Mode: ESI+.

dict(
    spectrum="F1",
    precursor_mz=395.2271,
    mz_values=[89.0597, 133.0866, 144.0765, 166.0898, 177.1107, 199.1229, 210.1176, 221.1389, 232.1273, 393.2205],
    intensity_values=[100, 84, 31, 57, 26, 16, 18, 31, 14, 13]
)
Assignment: Low-mass fragments fit 144.0765 C5H10N3O2+, 89.0597 C4H9O2+. Commonly read as 89.0597 (polyethylene glycol unit), though other structures fit. Formula: undetermined. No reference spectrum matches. Retention 3.1 min.

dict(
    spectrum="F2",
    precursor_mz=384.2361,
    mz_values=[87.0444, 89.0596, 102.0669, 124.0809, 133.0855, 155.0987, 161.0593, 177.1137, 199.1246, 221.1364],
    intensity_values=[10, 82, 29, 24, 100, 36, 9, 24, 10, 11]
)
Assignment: Low-mass fragments fit 133.0855 C6H13O3+, 89.0596 C4H9O2+. Commonly read as 133.0855 (polyethylene glycol unit), 89.0596 (polyethylene glycol unit), though other structures fit. Formula: undetermined. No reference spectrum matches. Retention 3.1 min.

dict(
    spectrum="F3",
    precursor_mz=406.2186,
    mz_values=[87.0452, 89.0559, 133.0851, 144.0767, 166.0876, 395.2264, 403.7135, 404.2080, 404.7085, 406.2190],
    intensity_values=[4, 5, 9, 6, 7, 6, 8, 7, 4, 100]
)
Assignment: Best ion formula, uncertain: C20H33NNaO6+. This ion alone may not settle the call. Retention 3.1 min.

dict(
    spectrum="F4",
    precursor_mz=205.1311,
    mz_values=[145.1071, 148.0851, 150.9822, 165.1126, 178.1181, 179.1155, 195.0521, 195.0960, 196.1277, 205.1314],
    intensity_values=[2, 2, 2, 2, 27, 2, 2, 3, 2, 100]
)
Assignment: Ion formula C10H18N2NaO+; adduct and structure open. This scan alone may not settle the call. Retention 3.1 min.

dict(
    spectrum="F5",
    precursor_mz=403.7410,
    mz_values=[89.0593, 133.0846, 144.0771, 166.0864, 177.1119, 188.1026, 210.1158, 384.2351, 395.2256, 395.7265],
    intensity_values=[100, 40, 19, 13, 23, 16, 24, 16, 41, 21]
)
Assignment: Low-mass fragments fit 166.0864 C9H12NO2+, 89.0593 C4H9O2+. Commonly read as 89.0593 (polyethylene glycol unit), though other structures fit. Formula: undetermined. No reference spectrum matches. Retention 3.1 min.

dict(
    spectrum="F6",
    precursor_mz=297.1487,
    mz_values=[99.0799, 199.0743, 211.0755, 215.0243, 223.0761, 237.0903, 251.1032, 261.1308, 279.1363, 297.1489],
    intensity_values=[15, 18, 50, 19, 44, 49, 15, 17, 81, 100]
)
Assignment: Peaks explained: 237.0903 C16H13O2+, 211.0755 C14H11O2+, 199.0743 C13H11O2+. Likely formula C19H20O3 ([M+H]+, ion C19H21O3+). Retention 3.2 min.

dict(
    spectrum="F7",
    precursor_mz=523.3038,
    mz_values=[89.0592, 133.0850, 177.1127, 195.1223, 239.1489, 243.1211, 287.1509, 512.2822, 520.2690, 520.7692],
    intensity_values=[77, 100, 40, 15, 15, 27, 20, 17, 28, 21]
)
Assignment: Low-mass fragments fit 89.0592 C4H9O2+. Commonly read as 89.0592 (polyethylene glycol unit), though other structures fit. Formula: undetermined. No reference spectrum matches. Retention 3.1 min.

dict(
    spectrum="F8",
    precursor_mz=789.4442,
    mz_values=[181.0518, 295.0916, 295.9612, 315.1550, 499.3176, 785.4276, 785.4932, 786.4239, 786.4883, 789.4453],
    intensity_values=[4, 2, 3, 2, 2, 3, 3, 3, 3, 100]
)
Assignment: Best ion formula, uncertain: C34H70NaO18+. This ion alone may not settle the call. Retention 3.1 min.

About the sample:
Sample origin: Homo sapiens
Mass spectrometer: maXis
Material: feces
Study: Danone fermentation study
MassIVE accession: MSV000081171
